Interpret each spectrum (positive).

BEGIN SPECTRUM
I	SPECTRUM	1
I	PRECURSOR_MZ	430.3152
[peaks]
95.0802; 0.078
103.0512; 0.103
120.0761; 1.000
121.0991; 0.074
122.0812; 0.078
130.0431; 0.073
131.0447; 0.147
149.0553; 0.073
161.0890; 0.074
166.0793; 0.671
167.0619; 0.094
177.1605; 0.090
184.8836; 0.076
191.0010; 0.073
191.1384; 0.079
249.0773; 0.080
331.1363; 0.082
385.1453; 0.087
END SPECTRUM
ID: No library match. No formula scored well. Small ions: 122.0812 C4H12NO3+. Eluted at 626 s.

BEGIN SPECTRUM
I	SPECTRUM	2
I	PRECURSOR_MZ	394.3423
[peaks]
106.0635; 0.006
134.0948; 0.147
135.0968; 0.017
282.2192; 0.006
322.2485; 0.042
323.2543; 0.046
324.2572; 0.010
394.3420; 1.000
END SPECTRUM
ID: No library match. Tentative formulas, best first: C23H44N3O2+ 0.23. Eluted at 784 s.

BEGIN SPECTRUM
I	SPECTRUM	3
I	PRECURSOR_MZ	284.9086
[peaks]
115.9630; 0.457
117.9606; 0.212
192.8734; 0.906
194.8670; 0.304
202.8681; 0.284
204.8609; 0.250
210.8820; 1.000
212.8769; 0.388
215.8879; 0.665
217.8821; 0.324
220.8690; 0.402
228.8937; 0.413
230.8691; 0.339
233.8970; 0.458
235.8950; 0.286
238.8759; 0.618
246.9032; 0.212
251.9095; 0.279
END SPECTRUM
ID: Likely inorganic or metal-containing ion. (p = 0.80). Eluted at 812 s.

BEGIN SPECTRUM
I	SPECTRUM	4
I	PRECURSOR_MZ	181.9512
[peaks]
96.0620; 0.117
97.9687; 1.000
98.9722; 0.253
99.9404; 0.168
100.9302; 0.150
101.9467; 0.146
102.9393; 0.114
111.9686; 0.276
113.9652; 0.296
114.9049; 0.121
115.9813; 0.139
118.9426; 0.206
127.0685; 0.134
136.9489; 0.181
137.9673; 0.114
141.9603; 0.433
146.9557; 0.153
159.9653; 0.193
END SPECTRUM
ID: Likely inorganic or metal-containing ion. This scan alone may not settle the call. (p = 0.76). Eluted at 992 s.

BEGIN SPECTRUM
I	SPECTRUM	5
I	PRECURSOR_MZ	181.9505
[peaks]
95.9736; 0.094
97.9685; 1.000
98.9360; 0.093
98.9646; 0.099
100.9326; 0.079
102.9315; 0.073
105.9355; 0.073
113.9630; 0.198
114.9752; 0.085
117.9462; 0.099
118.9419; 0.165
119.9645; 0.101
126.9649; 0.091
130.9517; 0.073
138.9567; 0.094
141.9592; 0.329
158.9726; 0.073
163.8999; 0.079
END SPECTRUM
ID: Likely inorganic or metal-containing ion. This scan alone may not settle the call. (p = 0.78). Eluted at 993 s.

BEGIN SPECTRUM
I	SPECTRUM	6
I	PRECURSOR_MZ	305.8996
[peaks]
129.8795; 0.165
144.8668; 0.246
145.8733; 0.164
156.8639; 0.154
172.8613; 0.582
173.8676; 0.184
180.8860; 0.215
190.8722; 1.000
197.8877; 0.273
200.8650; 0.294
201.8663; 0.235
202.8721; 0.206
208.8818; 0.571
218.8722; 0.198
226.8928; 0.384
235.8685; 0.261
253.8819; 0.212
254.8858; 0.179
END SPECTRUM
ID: Likely inorganic or metal-containing ion. This scan alone may not settle the call. (p = 0.72). Eluted at 1001 s.

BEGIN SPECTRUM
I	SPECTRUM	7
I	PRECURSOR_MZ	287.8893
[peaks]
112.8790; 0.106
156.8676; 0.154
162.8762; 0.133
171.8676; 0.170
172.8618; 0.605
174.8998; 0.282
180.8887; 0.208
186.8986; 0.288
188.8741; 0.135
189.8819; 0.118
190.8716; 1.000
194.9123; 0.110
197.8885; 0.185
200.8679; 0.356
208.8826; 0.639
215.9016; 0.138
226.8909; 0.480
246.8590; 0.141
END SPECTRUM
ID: Tentative composition C4H5Cl2KNO5S+. Eluted at 1003 s.

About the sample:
Species: Homo sapiens
MS platform: maXis
Preparation in this study: C18 reversed-phase LC-MS/MS, positive polarity, maXis instrument.
Method: C18 LC-MS/MS, positive mode, maXis
Material: stool
Clinical group: inflammatory bowel disease
Title: IBD Biobank Stool Samples - C18-LC-MS/MS Positive Polarity
MassIVE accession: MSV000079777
